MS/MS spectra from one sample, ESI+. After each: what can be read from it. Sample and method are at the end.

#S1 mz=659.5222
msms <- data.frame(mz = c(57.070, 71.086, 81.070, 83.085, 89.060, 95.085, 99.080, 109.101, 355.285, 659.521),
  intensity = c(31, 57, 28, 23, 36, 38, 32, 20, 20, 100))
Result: Likely formula C39H72O6 ([M+Na]+, ion C39H72NaO6+). Class: Glycerolipids. Retention 9.3 min.
Peak formulas, by exact mass: m/z 57.070 C4H9+ | m/z 71.086 C5H11+ | m/z 81.070 C6H9+ | m/z 83.085 C6H11+ | m/z 95.085 C7H11+ | m/z 99.080 C6H11O+ | m/z 109.101 C8H13+ | m/z 355.285 C21H39O4+ | m/z 659.521 C39H72NaO6+ (precursor)

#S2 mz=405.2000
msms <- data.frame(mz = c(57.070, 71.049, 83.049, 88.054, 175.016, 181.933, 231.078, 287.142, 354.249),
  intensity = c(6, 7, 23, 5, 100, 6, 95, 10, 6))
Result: Low-mass fragments fit 83.049 C5H7O+, 71.049 C4H7O+, 57.070 C4H9+. Retention 5.3 min.

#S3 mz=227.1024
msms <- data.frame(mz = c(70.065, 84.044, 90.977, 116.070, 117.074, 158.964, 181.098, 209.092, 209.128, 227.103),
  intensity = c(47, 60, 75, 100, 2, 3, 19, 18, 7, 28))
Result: Likely PyroGlu-Pro, O=C1CCC(C(=O)N2CCCC2C(=O)O)N1 or a close isomer (C10H14N2O4, [M+H]+). Class: Carboxylic acids and derivatives. Retention 0.8 min.
Ranked candidates: 42% PyroGlu-Pro, O=C1CCC(C(=O)N2CCCC2C(=O)O)N1 as [M+H]+ | 6% Glu-Pro, NC(CCC(=O)O)C(=O)N1CCCC1C(=O)O as [M+H-H2O]+ | 52% something else
Peak formulas, by exact mass: m/z 70.065 C4H8N+ (C6H7NO4 lost) | m/z 84.044 C4H6NO+ (C6H9NO3 lost) | m/z 116.070 C5H10NO2+ (C5H5NO2 lost) | m/z 181.098 C9H13N2O2+ (CH2O2 lost) | m/z 209.092 C10H13N2O3+ (H2O lost) | m/z 227.103 C10H15N2O4+ (precursor)

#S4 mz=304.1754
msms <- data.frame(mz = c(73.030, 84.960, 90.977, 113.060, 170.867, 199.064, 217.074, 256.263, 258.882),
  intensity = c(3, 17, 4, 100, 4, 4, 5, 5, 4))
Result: [M+NH4]+ of C14H22O6, probably C=C(C)C(=O)OCCOCCOCCOC(=O)C(=C)C. Class: Carboxylic acids and derivatives. Retention 6.1 min.
Ranked candidates for C14H22O6 [M+NH4]+: 70% C=C(C)C(=O)OCCOCCOCCOC(=O)C(=C)C | 30% something else
Peak formulas, by exact mass: m/z 113.060 C6H9O2+ from *CCOC(=O)C(=C)C

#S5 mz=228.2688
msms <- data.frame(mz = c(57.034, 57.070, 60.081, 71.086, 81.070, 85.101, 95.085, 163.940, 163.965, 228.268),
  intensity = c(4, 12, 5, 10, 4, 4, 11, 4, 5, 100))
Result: Ion formula C15H34N+; adduct and structure open. Retention 6.3 min.

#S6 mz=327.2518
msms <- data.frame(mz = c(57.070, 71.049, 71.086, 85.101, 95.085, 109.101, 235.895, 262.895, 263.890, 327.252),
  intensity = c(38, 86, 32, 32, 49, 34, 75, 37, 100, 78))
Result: Ion formula C19H35O4+; adduct and structure open. Possibly formed in the source. Retention 9.6 min.
Peak formulas, by exact mass: m/z 57.070 C4H9+ | m/z 71.049 C4H7O+ | m/z 71.086 C5H11+ | m/z 85.101 C6H13+ | m/z 95.085 C7H11+ | m/z 109.101 C8H13+ | m/z 327.252 C19H35O4+ (precursor)

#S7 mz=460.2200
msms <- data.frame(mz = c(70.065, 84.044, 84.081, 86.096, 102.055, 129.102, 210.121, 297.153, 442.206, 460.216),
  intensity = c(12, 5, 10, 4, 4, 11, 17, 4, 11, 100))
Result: Low-mass fragments fit 129.102 C6H13N2O+, 102.055 C4H8NO2+, 86.096 C5H12N+, 84.081 C5H10N+, 84.044 C4H6NO+, 70.065 C4H8N+. Often a marker: 86.096 (leucine or isoleucine immonium), 84.081 (lysine or pipecolate immonium), 84.044 (glutamate or glutamine fragment); isomers are possible. Retention 3.3 min.

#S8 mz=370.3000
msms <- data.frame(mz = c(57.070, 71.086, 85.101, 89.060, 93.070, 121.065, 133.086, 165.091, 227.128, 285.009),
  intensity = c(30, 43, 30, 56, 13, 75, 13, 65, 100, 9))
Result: Low-mass fragments fit 133.086 C6H13O3+, 121.065 C8H9O+, 93.070 C7H9+, 89.060 C4H9O2+, 85.101 C6H13+, 71.086 C5H11+, 57.070 C4H9+. Often a marker: 89.060 (polyethylene glycol unit); isomers are possible. Retention 7.7 min.

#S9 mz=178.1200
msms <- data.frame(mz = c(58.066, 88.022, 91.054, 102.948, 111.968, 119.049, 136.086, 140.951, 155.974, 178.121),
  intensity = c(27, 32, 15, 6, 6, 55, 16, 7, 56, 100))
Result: Likely formula C11H15NO ([M+H]+, ion C11H16NO+). Retention 6.7 min.

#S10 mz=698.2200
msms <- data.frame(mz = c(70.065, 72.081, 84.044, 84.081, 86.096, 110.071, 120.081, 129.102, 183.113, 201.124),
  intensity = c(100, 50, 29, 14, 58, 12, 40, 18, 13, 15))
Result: Low-mass fragments fit 129.102 C6H13N2O+, 120.081 C8H10N+, 110.071 C5H8N3+, 86.096 C5H12N+, 84.081 C5H10N+, 84.044 C4H6NO+, 72.081 C4H10N+, 70.065 C4H8N+. Often a marker: 120.081 (phenylalanine immonium), 86.096 (leucine or isoleucine immonium), 84.044 (glutamate or glutamine fragment); isomers are possible. Retention 4.9 min.

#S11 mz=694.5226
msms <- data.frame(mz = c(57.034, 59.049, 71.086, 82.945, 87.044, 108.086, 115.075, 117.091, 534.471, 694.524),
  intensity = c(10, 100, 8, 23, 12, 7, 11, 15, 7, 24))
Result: Low-mass fragments fit 117.091 C6H13O2+, 115.075 C6H11O2+, 87.044 C4H7O2+, 71.086 C5H11+, 59.049 C3H7O+, 57.034 C3H5O+. Candidate ion formulas, none certain: C38H73NNaO8+ (66% of fragment height). Retention 9.4 min.

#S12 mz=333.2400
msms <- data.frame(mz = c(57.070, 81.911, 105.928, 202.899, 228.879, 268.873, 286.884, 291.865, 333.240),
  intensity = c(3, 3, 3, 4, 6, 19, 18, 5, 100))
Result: Ion formula C19H34NaO3+; adduct and structure open. This ion alone may not settle the call. Retention 8.4 min.

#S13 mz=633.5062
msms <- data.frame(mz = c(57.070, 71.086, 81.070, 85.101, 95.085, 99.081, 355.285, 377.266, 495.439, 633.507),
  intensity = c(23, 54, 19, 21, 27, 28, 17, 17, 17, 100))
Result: Likely formula C37H70O6 ([M+Na]+, ion C37H70NaO6+). Class: Glycerolipids. Retention 8.7 min.
Peak formulas, by exact mass: m/z 57.070 C4H9+ | m/z 71.086 C5H11+ | m/z 81.070 C6H9+ | m/z 85.101 C6H13+ | m/z 95.085 C7H11+ | m/z 99.081 C6H11O+ | m/z 355.285 C21H39O4+ | m/z 377.266 C21H38NaO4+ | m/z 633.507 C37H70NaO6+ (precursor)

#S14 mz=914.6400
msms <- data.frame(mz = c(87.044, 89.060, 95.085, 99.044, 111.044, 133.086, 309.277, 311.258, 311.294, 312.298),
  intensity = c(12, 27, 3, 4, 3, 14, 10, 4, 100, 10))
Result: Tentative composition C44H93NNaO16+. This ion alone may not settle the call. Retention 9.1 min.
Peak formulas, by exact mass: m/z 87.044 C4H7O2+ | m/z 89.060 C4H9O2+ | m/z 133.086 C6H13O3+ | m/z 311.294 C20H39O2+

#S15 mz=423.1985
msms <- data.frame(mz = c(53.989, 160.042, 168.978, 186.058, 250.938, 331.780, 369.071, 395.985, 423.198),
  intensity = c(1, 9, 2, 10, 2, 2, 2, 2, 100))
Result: Ion formula C20H32NaO8+; adduct and structure open. This ion alone may not settle the call. Retention 6.5 min.

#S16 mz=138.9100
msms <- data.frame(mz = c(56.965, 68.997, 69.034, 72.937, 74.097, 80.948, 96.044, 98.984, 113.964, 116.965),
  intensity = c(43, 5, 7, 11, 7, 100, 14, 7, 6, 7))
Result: Likely inorganic or metal-containing ion. Retention 0.7 min.

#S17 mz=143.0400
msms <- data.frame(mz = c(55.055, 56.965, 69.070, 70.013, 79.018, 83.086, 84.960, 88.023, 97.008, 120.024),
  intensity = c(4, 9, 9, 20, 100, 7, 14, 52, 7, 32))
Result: Low-mass fragments fit 69.070 C5H9+. Retention 4.6 min.

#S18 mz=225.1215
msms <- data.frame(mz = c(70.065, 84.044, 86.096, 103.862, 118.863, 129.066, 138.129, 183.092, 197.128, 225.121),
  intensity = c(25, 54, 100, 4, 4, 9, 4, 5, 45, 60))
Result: Low-mass fragments fit 129.066 C5H9N2O2+, 86.096 C5H12N+, 84.044 C4H6NO+, 70.065 C4H8N+. Often a marker: 86.096 (leucine or isoleucine immonium), 84.044 (glutamate or glutamine fragment), 70.065 (proline immonium); isomers are possible. Retention 3.1 min.

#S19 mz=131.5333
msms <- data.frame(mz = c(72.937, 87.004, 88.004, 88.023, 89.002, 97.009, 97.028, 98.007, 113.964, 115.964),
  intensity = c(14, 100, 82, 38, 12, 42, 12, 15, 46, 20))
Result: Not annotated. Retention 5.3 min.

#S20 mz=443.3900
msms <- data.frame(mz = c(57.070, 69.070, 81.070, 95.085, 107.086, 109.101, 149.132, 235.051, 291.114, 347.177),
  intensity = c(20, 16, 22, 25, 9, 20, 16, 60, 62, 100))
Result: Low-mass fragments fit 149.132 C11H17+, 109.101 C8H13+, 107.086 C8H11+, 95.085 C7H11+, 81.070 C6H9+, 69.070 C5H9+, 57.070 C4H9+. Retention 9.5 min.

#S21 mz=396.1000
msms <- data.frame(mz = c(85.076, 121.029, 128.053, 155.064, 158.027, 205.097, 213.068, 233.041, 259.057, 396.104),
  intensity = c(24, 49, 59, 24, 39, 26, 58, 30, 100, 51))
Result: Low-mass fragments fit 85.076 C4H9N2+. Candidate ion formulas, none certain: C18H17F3N3O2S+ (97% of fragment height). Retention 5.1 min.

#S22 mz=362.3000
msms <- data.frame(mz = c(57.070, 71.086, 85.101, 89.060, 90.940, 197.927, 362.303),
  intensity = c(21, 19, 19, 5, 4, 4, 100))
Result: Low-mass fragments fit 89.060 C4H9O2+, 85.101 C6H13+, 71.086 C5H11+, 57.070 C4H9+. Often a marker: 89.060 (polyethylene glycol unit); isomers are possible. Candidate ion formulas, none certain: C18H40N3O4+ (79% of fragment height). Retention 8.9 min.

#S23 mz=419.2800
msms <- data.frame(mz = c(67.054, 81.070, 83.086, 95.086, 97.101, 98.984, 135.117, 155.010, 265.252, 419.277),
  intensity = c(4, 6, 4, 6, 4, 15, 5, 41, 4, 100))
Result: Low-mass fragments fit 135.117 C10H15+, 97.101 C7H13+, 95.086 C7H11+, 83.086 C6H11+, 81.070 C6H9+, 67.054 C5H7+. Retention 7.8 min.

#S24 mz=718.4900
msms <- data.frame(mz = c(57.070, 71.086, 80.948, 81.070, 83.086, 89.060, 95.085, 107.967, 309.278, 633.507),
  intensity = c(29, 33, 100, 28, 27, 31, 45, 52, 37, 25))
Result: Low-mass fragments fit 95.085 C7H11+, 89.060 C4H9O2+, 83.086 C6H11+, 81.070 C6H9+, 71.086 C5H11+, 57.070 C4H9+. Often a marker: 89.060 (polyethylene glycol unit); isomers are possible. Retention 9.5 min.

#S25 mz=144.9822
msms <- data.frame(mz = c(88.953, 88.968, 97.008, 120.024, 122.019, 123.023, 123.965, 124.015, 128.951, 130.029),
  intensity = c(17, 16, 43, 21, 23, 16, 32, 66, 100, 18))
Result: Likely inorganic or metal-containing ion. Retention 2.7 min.

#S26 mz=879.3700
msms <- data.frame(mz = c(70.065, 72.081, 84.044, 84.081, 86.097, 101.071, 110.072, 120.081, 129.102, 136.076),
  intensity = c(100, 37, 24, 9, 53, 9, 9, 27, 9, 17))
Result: Low-mass fragments fit 136.076 C8H10NO+, 129.102 C6H13N2O+, 120.081 C8H10N+, 101.071 C4H9N2O+, 86.097 C5H12N+, 84.081 C5H10N+, 84.044 C4H6NO+, 72.081 C4H10N+, 70.065 C4H8N+. Often a marker: 136.076 (tyrosine immonium), 120.081 (phenylalanine immonium), 86.097 (leucine or isoleucine immonium); isomers are possible. Retention 5.6 min.

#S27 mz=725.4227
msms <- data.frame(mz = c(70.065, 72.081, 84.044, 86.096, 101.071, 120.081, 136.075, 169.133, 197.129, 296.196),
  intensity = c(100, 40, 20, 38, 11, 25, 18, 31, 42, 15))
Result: Likely formula C33H56N8O10 ([M+H]+, ion C33H57N8O10+). Retention 5.1 min.
Peak formulas, by exact mass: m/z 70.065 C4H8N+ | m/z 72.081 C4H10N+ | m/z 84.044 C4H6NO+ | m/z 86.096 C5H12N+ | m/z 101.071 C4H9N2O+ | m/z 120.081 C8H10N+ | m/z 136.075 C8H10NO+ | m/z 169.133 C9H17N2O+ | m/z 197.129 C10H17N2O2+ | m/z 296.196 C15H26N3O3+

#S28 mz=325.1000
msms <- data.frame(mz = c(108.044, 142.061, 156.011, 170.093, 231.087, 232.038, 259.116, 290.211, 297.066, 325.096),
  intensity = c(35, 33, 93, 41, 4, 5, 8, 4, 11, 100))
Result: Low-mass fragments fit 142.061 C5H8N3O2+, 108.044 C6H6NO+. Retention 5.3 min.

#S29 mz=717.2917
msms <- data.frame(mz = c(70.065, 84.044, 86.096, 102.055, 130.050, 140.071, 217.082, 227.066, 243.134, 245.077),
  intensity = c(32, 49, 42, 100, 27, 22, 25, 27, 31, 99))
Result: Low-mass fragments fit 140.071 C7H10NO2+, 130.050 C5H8NO3+, 102.055 C4H8NO2+, 86.096 C5H12N+, 84.044 C4H6NO+, 70.065 C4H8N+. Often a marker: 86.096 (leucine or isoleucine immonium), 84.044 (glutamate or glutamine fragment), 70.065 (proline immonium); isomers are possible. Retention 3.8 min.

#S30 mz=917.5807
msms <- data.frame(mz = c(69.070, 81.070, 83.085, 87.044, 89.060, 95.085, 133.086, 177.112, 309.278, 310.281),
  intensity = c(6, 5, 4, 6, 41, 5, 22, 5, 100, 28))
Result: Likely formula C46H86O16 ([M+Na]+, ion C46H86NaO16+). This ion alone may not settle the call. Retention 8.7 min.
Peak formulas, by exact mass: m/z 69.070 C5H9+ | m/z 81.070 C6H9+ | m/z 87.044 C4H7O2+ | m/z 89.060 C4H9O2+ | m/z 95.085 C7H11+ | m/z 133.086 C6H13O3+ | m/z 177.112 C8H17O4+ | m/z 309.278 C20H37O2+

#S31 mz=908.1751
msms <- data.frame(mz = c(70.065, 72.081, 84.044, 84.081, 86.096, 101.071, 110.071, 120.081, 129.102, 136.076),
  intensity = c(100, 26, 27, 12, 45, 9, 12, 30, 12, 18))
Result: Low-mass fragments fit 136.076 C8H10NO+, 129.102 C6H13N2O+, 120.081 C8H10N+, 110.071 C5H8N3+, 101.071 C4H9N2O+, 86.096 C5H12N+, 84.081 C5H10N+, 84.044 C4H6NO+, 72.081 C4H10N+, 70.065 C4H8N+. Often a marker: 136.076 (tyrosine immonium), 120.081 (phenylalanine immonium), 86.096 (leucine or isoleucine immonium); isomers are possible. Retention 5.7 min.

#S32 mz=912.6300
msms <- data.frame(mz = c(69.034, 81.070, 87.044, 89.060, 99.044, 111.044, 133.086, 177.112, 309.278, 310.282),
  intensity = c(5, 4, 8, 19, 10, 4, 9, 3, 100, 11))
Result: Likely formula C46H86O16 ([M+NH4]+, ion C46H90NO16+). Retention 8.6 min.
Peak formulas, by exact mass: m/z 69.034 C4H5O+ | m/z 87.044 C4H7O2+ | m/z 89.060 C4H9O2+ | m/z 99.044 C5H7O2+ | m/z 133.086 C6H13O3+ | m/z 309.278 C20H37O2+

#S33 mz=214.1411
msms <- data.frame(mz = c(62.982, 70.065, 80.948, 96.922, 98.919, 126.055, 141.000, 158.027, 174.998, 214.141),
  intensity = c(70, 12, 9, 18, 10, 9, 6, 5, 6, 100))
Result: Tentative composition C9H21NNaO3+. This ion alone may not settle the call. Retention 0.4 min.

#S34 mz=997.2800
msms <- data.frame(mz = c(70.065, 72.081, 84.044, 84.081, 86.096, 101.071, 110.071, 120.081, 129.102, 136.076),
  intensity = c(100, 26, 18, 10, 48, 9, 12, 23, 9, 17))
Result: Low-mass fragments fit 136.076 C8H10NO+, 129.102 C6H13N2O+, 120.081 C8H10N+, 110.071 C5H8N3+, 101.071 C4H9N2O+, 86.096 C5H12N+, 84.081 C5H10N+, 84.044 C4H6NO+, 72.081 C4H10N+, 70.065 C4H8N+. Often a marker: 136.076 (tyrosine immonium), 120.081 (phenylalanine immonium), 86.096 (leucine or isoleucine immonium); isomers are possible. Retention 6.0 min.

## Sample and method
Source given for the study: food fermentation metagenome
Instrument: Q Exactive
Preparation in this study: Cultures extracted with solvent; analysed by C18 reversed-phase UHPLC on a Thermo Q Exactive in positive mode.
Method: C18 RP-UHPLC positive, Q Exactive
Treatment: monoculture
Title: cheese cultures - Jan 2018
